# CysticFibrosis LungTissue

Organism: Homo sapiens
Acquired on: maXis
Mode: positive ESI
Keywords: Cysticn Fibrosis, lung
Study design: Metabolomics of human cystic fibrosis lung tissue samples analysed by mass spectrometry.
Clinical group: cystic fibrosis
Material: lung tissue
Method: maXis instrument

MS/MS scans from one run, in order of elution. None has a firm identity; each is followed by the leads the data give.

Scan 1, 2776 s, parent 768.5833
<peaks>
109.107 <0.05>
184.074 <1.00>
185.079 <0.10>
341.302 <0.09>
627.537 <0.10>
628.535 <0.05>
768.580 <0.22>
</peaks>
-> Ion formula probably C44H83NO7P+. Class: Glycerophospholipids.
Assigned peaks: 341.302 C21H41O3+ | 627.537 C41H71O4+

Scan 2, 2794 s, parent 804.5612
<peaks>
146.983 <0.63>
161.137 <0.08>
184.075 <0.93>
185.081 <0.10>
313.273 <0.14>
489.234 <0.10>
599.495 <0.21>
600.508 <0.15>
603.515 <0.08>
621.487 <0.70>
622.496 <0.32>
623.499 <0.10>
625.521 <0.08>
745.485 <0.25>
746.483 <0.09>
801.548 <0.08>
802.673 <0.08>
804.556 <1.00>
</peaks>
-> Ion formula probably C46H79NO8P+. This scan alone may not settle the call.
Assigned peaks: 146.983 C4H4O4P+ | 185.081 C9H13O4+ | 313.273 C19H37O3+ | 745.485 C43H70O8P+ | 746.483 C42H69NO8P+ | 804.556 precursor

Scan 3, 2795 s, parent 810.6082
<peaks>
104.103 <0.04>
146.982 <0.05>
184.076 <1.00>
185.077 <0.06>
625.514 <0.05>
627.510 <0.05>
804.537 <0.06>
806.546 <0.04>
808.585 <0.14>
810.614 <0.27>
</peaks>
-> Ion formula probably C46H85NO8P+.

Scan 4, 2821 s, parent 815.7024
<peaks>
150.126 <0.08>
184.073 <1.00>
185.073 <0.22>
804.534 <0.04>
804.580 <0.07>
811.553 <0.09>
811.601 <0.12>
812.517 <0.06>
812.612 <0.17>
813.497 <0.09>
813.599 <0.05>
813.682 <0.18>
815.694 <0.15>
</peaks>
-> Likely the lipid SM 42:1;O2 (C47H95N2O6P, [M+H]+). This scan alone may not settle the call.
Assigned peaks: 184.073 C5H15NO4P+ | 815.694 precursor

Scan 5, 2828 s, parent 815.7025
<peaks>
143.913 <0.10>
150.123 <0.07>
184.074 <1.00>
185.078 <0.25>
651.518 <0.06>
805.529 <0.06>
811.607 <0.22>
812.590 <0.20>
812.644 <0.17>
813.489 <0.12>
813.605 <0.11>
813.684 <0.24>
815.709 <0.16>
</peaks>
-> Ion formula probably C47H96N2O6P+. This scan alone may not settle the call.

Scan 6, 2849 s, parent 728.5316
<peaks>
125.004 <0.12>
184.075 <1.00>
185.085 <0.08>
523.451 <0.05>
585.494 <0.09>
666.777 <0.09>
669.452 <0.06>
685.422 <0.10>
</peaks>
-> Ion formula probably C40H75NO8P+.
Assigned peaks: 523.451 C29H64O5P+ | 585.494 C38H65O4+ | 669.452 C37H66O8P+

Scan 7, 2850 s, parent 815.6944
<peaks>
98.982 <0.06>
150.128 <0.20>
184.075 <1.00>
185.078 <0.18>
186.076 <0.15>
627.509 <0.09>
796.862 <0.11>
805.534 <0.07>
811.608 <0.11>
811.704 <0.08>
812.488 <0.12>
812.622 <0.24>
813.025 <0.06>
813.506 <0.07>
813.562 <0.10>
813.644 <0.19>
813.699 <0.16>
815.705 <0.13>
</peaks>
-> Ion C47H96N2O6P+, likely [M+H]+ of C47H95N2O6P; structure open.

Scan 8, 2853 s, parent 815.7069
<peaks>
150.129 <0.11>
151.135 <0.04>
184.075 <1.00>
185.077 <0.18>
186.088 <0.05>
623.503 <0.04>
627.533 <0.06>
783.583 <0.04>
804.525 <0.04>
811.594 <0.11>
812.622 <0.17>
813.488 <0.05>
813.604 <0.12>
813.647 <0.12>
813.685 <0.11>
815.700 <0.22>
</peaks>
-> Ion C47H96N2O6P+, likely [M+H]+ of C47H95N2O6P; structure open.
Assigned peaks: 150.129 C10H16N+ | 186.088 C5H17NO4P+ | 815.700 precursor

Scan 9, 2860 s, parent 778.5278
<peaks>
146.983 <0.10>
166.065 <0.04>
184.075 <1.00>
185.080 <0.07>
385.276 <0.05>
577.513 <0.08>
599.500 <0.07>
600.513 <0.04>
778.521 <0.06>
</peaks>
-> A weak lead: PC 36:6, C44H76NO8P, [M+H]+.
Assigned peaks: 146.983 C4H4O4P+ | 166.065 C12H8N+

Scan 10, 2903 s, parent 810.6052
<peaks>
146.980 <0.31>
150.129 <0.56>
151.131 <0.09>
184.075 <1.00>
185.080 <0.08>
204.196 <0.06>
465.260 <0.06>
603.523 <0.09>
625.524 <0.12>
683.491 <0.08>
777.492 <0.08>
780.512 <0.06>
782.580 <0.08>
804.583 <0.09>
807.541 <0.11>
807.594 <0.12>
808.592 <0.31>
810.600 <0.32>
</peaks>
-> Likely the lipid PC 38:4 (C46H84NO8P, [M+H]+).
Assigned peaks: 150.129 C10H16N+ | 204.196 C11H26NO2+ | 465.260 C22H42O8P+ | 810.600 precursor

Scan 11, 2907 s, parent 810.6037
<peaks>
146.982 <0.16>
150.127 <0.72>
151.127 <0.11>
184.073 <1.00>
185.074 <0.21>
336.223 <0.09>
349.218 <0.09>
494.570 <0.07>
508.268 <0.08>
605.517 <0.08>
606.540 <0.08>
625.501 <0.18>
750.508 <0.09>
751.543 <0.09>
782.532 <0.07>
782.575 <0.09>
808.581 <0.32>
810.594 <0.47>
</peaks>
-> Ion C46H85NO8P+, likely [M+H]+ of C46H84NO8P; structure open. Class: Glycerophospholipids.
Assigned peaks: 150.127 C10H16N+ | 184.073 C5H15NO4P+ | 494.570 C34H72N+ | 605.517 C38H69O5+ | 782.575 C44H81NO8P+ | 810.594 precursor

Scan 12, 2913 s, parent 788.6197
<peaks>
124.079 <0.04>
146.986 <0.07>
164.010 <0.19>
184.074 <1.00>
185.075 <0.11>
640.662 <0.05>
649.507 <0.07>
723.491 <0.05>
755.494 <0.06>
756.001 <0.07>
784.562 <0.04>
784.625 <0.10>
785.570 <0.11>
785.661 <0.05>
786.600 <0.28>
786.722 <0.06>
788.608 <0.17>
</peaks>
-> Ion C44H87NO8P+, likely [M+H]+ of C44H86NO8P; structure open. Class: Glycerophospholipids.
Assigned peaks: 146.986 C4H4O4P+ | 164.010 C4H7NO4P+ | 640.662 C41H86NO3+ | 788.608 precursor

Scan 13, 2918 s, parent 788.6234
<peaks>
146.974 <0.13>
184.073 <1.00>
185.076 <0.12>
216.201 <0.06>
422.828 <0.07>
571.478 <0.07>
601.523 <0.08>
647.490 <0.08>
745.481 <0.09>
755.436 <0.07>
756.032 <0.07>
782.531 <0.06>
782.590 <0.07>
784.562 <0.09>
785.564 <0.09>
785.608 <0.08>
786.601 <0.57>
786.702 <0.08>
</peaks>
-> Ion C44H87NO8P+, likely [M+H]+ of C44H86NO8P; structure open.
Assigned peaks: 184.073 C5H15NO4P+

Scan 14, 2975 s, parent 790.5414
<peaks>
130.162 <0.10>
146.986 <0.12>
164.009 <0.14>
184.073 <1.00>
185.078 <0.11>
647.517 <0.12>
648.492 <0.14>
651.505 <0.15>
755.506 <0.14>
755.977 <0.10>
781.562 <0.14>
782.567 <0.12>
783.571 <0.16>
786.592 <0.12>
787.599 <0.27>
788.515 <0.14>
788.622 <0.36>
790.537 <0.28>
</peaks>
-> Ion C45H77NO8P+, likely [M]+ of C45H77NO8P; structure open.
Assigned peaks: 164.009 C4H7NO4P+ | 184.073 C5H15NO4P+ | 647.517 C40H72O4P+ | 755.506 C45H72O7P+ | 790.537 precursor

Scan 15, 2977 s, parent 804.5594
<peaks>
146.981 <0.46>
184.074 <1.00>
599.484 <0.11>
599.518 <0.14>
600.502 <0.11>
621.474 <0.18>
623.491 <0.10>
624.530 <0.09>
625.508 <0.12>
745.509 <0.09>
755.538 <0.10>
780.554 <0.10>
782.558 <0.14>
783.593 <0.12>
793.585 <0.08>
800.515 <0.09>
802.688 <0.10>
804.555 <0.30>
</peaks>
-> Ion C46H79NO8P+, likely [M+H]+ of C46H78NO8P; structure open. Class: Glycerophospholipids.
Assigned peaks: 600.502 C38H66NO4+ | 745.509 C44H74O7P+ | 804.555 precursor

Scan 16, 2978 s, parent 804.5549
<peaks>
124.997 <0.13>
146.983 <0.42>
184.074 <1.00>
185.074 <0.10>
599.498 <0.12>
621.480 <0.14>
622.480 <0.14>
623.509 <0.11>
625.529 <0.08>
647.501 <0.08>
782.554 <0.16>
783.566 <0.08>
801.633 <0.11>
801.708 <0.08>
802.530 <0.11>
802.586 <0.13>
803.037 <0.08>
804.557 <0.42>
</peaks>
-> Ion C46H79NO8P+, likely [M+H]+ of C46H78NO8P; structure open. Class: Glycerophospholipids.
Assigned peaks: 146.983 C4H4O4P+ | 804.557 precursor

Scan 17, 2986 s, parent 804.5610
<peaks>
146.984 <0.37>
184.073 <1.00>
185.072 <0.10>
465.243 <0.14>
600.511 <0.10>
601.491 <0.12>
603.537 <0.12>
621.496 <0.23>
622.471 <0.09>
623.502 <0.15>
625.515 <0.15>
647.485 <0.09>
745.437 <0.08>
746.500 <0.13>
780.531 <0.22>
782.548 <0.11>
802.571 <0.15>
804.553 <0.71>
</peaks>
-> Likely the lipid PC 38:6;O (C46H80NO9P, [M+H-H2O]+).
Assigned peaks: 146.984 C4H4O4P+ | 184.073 C5H15NO4P+ | 465.243 C25H38O6P+ | 603.537 C39H71O4+ | 804.553 precursor

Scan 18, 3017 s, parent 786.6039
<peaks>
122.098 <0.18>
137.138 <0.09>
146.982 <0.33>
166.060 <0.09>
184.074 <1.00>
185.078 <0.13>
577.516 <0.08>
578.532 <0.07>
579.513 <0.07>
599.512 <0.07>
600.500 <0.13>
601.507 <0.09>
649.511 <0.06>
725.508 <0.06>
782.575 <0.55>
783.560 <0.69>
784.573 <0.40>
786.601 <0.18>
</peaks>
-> Composition C44H85NO8P+; not identified further.

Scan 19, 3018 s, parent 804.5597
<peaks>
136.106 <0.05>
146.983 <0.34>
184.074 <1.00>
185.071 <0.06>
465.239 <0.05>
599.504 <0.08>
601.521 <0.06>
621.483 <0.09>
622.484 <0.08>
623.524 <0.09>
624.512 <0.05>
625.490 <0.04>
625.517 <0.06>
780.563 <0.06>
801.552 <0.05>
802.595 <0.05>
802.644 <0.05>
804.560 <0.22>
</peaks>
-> Ion C46H79NO8P+, likely [M+H]+ of C46H78NO8P; structure open. Class: Glycerophospholipids.
Assigned peaks: 146.983 C4H4O4P+ | 465.239 C25H38O6P+ | 599.504 C39H67O4+ | 601.521 C39H69O4+ | 804.560 precursor

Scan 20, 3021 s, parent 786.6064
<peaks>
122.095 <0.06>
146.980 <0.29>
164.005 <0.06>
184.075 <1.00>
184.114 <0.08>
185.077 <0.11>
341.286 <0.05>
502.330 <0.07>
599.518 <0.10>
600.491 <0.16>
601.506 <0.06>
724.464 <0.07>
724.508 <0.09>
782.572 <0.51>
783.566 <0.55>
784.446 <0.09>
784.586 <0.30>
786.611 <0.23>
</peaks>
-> Ion formula probably C44H85NO8P+.

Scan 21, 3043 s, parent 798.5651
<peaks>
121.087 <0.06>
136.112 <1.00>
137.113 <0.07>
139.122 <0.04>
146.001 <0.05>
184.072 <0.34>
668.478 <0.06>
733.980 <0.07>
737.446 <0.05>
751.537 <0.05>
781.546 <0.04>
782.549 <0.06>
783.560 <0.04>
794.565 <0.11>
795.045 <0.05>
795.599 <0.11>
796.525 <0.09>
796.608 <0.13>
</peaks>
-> A weak lead: PC 36:4;O, C44H80NO9P, [M+H]+.
Assigned peaks: 121.087 C5H13O3+ | 136.112 C9H14N+ | 146.001 C4H5NO3P+ | 184.072 C5H15NO4P+ | 751.537 C43H76O8P+ | 781.546 C44H78O9P+

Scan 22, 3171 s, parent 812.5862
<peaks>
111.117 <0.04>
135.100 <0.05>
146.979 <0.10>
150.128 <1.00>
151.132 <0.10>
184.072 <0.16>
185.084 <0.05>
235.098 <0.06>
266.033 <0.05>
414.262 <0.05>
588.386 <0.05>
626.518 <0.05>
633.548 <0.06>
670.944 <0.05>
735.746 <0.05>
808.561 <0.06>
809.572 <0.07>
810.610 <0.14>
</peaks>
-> Ion formula probably C45H83NO9P+. This scan alone may not settle the call.
Assigned peaks: 111.117 C8H15+ | 135.100 C6H15O3+ | 150.128 C10H16N+ | 184.072 C5H15NO4P+ | 235.098 C13H15O4+

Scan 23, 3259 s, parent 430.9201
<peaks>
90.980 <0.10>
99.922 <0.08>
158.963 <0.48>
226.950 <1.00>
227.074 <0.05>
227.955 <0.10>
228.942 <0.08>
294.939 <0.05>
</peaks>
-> Reads as inorganic or metal-containing ion.

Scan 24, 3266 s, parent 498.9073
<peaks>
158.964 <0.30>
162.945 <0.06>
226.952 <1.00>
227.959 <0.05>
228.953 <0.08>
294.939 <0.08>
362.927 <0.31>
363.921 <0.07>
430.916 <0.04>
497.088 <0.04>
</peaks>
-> Reads as inorganic or metal-containing ion.

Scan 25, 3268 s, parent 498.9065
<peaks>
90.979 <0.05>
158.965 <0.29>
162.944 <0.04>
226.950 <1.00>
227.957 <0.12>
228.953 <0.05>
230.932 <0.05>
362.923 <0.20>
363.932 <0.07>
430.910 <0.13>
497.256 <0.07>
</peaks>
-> Reads as inorganic or metal-containing ion.

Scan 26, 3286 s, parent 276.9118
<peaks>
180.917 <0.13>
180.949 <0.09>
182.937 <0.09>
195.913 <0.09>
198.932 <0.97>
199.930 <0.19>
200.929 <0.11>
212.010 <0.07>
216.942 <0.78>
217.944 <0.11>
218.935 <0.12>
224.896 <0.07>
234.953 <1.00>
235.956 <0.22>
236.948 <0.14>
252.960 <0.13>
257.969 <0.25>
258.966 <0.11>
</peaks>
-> Reads as inorganic or metal-containing ion.

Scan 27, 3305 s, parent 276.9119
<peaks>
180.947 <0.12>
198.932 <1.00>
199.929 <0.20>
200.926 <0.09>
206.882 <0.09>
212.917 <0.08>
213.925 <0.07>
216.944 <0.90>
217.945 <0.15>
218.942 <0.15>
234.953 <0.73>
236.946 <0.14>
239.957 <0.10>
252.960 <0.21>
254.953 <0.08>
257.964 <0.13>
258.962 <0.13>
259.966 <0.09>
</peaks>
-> Reads as inorganic or metal-containing ion.
